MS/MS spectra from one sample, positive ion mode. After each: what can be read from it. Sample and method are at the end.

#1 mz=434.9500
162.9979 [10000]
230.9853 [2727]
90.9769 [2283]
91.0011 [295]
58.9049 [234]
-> Reads as inorganic or metal-containing ion. Observed at 1343 s.

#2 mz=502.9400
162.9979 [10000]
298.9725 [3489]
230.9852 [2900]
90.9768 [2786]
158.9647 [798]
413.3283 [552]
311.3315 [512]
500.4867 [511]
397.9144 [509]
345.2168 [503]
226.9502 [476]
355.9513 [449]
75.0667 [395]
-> Reads as inorganic or metal-containing ion. Observed at 1343 s.

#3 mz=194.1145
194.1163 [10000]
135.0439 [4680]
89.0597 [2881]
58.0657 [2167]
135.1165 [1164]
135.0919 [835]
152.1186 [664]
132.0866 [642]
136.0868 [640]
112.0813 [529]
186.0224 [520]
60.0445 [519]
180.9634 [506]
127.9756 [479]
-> No annotation. Observed at 1344 s.

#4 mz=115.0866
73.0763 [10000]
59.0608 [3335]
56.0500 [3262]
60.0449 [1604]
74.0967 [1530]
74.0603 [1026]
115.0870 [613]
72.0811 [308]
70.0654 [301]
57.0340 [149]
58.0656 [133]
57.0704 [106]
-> Ion C5H11N2O+, likely [M+H]+ of C5H10N2O; structure open. Observed at 1344 s.
Peaks: m/z 56.0500 C3H6N+ loss of C2H5NO; m/z 59.0608 C2H7N2+ loss of C3H4O; m/z 60.0449 C2H6NO+ loss of C3H5N; m/z 73.0763 C3H9N2+ loss of C2H2O; m/z 74.0603 C3H8NO+ loss of C2H3N; m/z 115.0870 C5H11N2O+ precursor
Structure candidates for C5H10N2O [M+H]+, most likely first: N-(1-aminopropylidene)acetamide, CCC(N)=NC(C)=O (12%); N-ethanimidoyl-N-methylacetamide, CC(=N)N(C)C(C)=O (5%); none of these (83%)

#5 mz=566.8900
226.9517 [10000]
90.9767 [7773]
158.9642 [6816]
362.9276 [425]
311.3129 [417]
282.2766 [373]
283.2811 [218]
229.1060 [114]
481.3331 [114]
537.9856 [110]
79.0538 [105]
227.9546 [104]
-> Reads as inorganic or metal-containing ion. Observed at 1346 s.

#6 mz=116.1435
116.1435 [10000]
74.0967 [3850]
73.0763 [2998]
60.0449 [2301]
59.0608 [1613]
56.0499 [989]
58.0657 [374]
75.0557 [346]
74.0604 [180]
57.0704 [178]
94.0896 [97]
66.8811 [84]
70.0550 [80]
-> Ion C7H18N+, likely [M+H]+ of C7H17N; structure open. Observed at 1346 s.

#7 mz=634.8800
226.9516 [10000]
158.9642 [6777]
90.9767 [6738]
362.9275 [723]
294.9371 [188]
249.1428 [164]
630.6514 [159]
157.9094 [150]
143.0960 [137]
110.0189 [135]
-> Reads as inorganic or metal-containing ion. Observed at 1347 s.

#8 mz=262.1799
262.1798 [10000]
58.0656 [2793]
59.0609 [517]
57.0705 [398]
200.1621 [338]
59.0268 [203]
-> Ion formula probably C16H24NO2+. Observed at 1349 s.
Peaks: m/z 57.0705 C4H9+; m/z 58.0656 C3H8N+; m/z 262.1798 C16H24NO2+ precursor
Structure candidates for C16H25NO3 [M+H-H2O]+, most likely first: Axomadol, COc1cccc(C2(O)CC(O)CCC2CN(C)C)c1 (30%); none of these (70%)

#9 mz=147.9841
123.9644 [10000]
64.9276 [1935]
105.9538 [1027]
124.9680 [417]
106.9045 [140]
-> Reads as inorganic or metal-containing ion. Observed at 1349 s.

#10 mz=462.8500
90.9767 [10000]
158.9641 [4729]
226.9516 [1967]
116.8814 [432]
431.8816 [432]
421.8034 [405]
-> Probably not a sample metabolite as such: salt cluster ion, C4H8O10Cl2Na6K+. Observed at 1351 s.

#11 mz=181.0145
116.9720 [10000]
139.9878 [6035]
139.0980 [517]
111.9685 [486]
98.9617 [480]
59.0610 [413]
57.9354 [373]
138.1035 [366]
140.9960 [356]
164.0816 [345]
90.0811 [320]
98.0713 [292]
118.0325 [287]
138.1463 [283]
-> Reads as inorganic or metal-containing ion. Observed at 1351 s.

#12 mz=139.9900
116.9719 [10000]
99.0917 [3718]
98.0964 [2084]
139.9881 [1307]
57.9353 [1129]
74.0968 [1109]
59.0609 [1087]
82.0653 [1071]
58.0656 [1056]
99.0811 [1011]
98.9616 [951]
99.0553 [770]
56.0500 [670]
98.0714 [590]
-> Probably not a sample metabolite as such: nickel adduct ion, NiC4H6N2+. Observed at 1353 s.

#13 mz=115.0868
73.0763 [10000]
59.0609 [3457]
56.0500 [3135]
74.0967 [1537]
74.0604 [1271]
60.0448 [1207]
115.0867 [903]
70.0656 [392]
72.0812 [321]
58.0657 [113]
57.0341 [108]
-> Ion C5H11N2O+, likely [M+H]+ of C5H10N2O; structure open. Observed at 1355 s.
Peaks: m/z 56.0500 C3H6N+ loss of C2H5NO; m/z 59.0609 C2H7N2+ loss of C3H4O; m/z 60.0448 C2H6NO+ loss of C3H5N; m/z 73.0763 C3H9N2+ loss of C2H2O; m/z 74.0604 C3H8NO+ loss of C2H3N; m/z 115.0867 C5H11N2O+ precursor
Structure candidates for C5H10N2O [M+H]+, most likely first: N-(1-aminopropylidene)acetamide, CCC(N)=NC(C)=O (12%); N-ethanimidoyl-N-methylacetamide, CC(=N)N(C)C(C)=O (5%); none of these (83%)

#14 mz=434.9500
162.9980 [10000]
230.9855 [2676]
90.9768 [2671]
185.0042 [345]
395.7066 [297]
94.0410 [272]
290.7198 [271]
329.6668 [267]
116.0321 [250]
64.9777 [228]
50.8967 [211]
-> Reads as inorganic or metal-containing ion. Observed at 1357 s.

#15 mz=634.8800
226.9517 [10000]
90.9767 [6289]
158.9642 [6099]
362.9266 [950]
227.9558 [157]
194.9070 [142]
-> Reads as inorganic or metal-containing ion. Observed at 1357 s.

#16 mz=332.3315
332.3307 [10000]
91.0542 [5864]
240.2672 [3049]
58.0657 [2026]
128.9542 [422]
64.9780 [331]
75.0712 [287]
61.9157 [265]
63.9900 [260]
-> Unknown. Observed at 1357 s.

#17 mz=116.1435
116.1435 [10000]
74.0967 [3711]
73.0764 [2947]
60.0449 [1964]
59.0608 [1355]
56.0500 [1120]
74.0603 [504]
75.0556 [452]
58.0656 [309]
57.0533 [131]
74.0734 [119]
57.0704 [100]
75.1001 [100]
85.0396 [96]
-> Ion C7H18N+, likely [M+H]+ of C7H17N; structure open. Observed at 1357 s.

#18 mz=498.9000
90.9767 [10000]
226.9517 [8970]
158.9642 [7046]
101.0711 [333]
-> Probably not a sample metabolite as such: salt cluster ion, C7H3O10F6Na6+. Observed at 1358 s.

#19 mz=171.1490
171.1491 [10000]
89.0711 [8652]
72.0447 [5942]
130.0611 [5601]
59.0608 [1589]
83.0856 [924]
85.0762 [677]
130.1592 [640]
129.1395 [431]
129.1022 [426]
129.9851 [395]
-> Ion C9H19N2O+, likely [M+H]+ of C9H18N2O; structure open. A better scan would help confirm this. Observed at 1359 s.
Peaks: m/z 59.0608 C2H7N2+; m/z 72.0447 C3H6NO+ loss of C6H13N; m/z 83.0856 C6H11+ loss of C3H8N2O; m/z 85.0762 C4H9N2+ loss of C5H10O; m/z 89.0711 C3H9N2O+ loss of C6H10; m/z 129.1022 C6H13N2O+ loss of C3H6; m/z 129.1395 C7H17N2+ loss of C2H2O; m/z 171.1491 C9H19N2O+ precursor
Structure candidates for C9H18N2O [M+H]+, most likely first: 3-Cyclohexyl-1,1-dimethylurea, CN(C)C(=O)NC1CCCCC1 (29%); none of these (71%)

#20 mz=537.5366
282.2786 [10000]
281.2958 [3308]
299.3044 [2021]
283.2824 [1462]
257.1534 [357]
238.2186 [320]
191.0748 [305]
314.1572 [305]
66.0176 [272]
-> [M+H]+ of C34H68N2O2; a weak lead is N-[2-(hexadecanoylamino)ethyl]hexadecanamide, CCCCCCCCCCCCCCCC(=O)NCCNC(=O)CCCCCCCCCCCCCCC or something close to it. Likely class: Fatty Acyls. Observed at 1360 s.
Peaks: m/z 281.2958 C18H37N2+; m/z 282.2786 C18H36NO+; m/z 299.3044 C18H39N2O+
Structure candidates for C34H68N2O2 [M+H]+, most likely first: N-[2-(hexadecanoylamino)ethyl]hexadecanamide, CCCCCCCCCCCCCCCC(=O)NCCNC(=O)CCCCCCCCCCCCCCC (68%); none of these (32%)

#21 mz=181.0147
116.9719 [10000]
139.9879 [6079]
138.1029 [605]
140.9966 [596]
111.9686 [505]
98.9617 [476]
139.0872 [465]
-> Reads as inorganic or metal-containing ion. Observed at 1363 s.

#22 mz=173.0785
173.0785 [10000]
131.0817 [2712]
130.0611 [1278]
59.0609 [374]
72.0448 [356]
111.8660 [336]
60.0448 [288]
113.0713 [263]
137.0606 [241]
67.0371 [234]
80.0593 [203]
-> No confident match or formula. Observed at 1363 s.

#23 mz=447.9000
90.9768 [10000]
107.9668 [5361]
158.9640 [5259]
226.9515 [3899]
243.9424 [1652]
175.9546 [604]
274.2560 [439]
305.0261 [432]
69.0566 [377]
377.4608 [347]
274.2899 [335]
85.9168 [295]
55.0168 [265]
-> Reads as inorganic or metal-containing ion. Observed at 1366 s.

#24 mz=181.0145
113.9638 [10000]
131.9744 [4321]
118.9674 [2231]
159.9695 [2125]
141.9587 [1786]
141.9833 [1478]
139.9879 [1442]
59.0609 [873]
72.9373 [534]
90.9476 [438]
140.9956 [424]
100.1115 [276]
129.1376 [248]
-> Reads as inorganic or metal-containing ion. Observed at 1367 s.

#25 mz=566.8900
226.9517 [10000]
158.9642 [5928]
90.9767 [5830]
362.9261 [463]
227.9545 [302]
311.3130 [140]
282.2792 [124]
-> Reads as inorganic or metal-containing ion. Observed at 1367 s.

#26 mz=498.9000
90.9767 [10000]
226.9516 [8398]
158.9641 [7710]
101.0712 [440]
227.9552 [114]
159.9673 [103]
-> Probably not a sample metabolite as such: salt cluster ion, C7H3O10F6Na6+. Observed at 1369 s.

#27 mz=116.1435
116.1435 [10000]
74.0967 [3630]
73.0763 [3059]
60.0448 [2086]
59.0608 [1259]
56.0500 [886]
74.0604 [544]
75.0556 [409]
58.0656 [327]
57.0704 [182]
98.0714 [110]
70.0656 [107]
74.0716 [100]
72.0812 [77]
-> Ion C7H18N+, likely [M+H]+ of C7H17N; structure open. Observed at 1369 s.

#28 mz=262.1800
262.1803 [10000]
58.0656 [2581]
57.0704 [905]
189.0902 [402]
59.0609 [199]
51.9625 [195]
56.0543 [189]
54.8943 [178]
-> Composition C16H24NO2+; not identified further. A better scan would help confirm this. Observed at 1370 s.
Peaks: m/z 57.0704 C4H9+; m/z 58.0656 C3H8N+; m/z 189.0902 C12H13O2+ loss of C4H11N; m/z 262.1803 C16H24NO2+ precursor

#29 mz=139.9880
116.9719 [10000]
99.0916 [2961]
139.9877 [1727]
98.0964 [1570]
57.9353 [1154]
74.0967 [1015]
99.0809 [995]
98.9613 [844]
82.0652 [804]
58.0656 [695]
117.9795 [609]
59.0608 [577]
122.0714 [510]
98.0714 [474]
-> Probably not a sample metabolite as such: nickel adduct ion, NiC4H6N2+. Observed at 1374 s.

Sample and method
Instrument: Q-Exactive plus
Material: NIH standard mixture
Dose: concentration level 4
Method: MS1 resolution 17K, TOP4
Run type: standard
Title: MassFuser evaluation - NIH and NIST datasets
